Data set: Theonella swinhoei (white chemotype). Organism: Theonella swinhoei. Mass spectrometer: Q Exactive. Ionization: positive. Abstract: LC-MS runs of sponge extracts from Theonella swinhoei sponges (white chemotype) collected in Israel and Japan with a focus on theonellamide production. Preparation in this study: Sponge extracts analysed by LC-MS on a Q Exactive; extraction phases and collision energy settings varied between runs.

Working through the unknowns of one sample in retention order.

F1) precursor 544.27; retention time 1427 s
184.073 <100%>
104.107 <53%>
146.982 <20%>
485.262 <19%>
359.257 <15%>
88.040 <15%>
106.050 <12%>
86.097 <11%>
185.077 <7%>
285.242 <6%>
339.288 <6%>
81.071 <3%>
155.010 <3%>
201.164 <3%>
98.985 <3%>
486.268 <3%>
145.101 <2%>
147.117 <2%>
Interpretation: Small ions: 106.050 C3H8NO3+, 104.107 C5H14NO+, 88.040 C3H6NO2+, 86.097 C5H12N+.

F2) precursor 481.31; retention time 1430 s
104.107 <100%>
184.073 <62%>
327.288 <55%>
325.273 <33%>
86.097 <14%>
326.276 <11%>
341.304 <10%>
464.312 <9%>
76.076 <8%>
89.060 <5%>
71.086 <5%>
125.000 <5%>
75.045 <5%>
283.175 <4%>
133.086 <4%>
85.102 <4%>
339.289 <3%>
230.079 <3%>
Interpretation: Small ions: 104.107 C5H14NO+, 89.060 C4H9O2+, 86.097 C5H12N+, 76.076 C3H10NO+.

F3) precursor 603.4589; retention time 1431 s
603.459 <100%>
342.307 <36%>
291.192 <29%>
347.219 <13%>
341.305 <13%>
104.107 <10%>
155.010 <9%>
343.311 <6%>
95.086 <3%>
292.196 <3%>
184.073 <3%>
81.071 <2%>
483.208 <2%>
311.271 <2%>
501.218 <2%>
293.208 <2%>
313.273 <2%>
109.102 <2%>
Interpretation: Small ions: 109.102 C8H13+, 104.107 C5H14NO+, 95.086 C7H11+, 81.071 C6H9+.

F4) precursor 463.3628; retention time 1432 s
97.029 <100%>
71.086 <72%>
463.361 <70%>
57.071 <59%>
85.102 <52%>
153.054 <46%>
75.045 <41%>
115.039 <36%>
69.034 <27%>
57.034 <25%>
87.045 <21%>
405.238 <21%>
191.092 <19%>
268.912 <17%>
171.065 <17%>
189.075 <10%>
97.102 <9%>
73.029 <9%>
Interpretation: Small ions: 115.039 C5H7O3+, 97.102 C7H13+, 97.029 C5H5O2+, 87.045 C4H7O2+, 85.102 C6H13+, 75.045 C3H7O2+, 73.029 C3H5O2+, 71.086 C5H11+, 69.034 C4H5O+, 57.034 C3H5O+.

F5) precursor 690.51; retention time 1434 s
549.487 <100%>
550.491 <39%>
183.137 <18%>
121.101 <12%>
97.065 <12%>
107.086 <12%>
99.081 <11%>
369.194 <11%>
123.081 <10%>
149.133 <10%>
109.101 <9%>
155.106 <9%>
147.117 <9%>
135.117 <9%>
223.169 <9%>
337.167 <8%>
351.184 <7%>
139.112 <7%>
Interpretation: Small ions: 149.133 C11H17+, 135.117 C10H15+, 123.081 C8H11O+, 121.101 C9H13+, 109.101 C8H13+, 107.086 C8H11+, 99.081 C6H11O+, 97.065 C6H9O+.

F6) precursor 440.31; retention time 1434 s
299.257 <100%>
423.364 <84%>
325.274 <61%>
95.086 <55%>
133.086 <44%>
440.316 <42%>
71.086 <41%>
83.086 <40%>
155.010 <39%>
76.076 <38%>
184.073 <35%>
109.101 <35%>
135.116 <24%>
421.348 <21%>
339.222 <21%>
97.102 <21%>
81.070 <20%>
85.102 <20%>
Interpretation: Small ions: 133.086 C6H13O3+, 109.101 C8H13+, 97.102 C7H13+, 95.086 C7H11+, 85.102 C6H13+, 83.086 C6H11+, 81.070 C6H9+, 76.076 C3H10NO+, 71.086 C5H11+.

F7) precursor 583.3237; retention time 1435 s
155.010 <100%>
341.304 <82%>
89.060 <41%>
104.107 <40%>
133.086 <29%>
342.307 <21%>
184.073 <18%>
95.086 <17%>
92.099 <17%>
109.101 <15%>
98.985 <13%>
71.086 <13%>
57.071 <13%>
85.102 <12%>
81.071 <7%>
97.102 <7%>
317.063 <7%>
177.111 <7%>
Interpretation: Small ions: 109.101 C8H13+, 104.107 C5H14NO+, 97.102 C7H13+, 95.086 C7H11+, 89.060 C4H9O2+, 85.102 C6H13+, 81.071 C6H9+, 71.086 C5H11+, 57.071 C4H9+.

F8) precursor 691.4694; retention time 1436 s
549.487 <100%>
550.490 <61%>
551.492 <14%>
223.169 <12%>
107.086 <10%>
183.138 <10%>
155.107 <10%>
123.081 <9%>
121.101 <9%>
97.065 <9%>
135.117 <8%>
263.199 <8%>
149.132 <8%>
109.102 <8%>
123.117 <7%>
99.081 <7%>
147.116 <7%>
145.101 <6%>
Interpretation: Small ions: 145.101 C11H13+, 135.117 C10H15+, 123.117 C9H15+, 123.081 C8H11O+, 121.101 C9H13+, 109.102 C8H13+, 107.086 C8H11+, 99.081 C6H11O+, 97.065 C6H9O+.
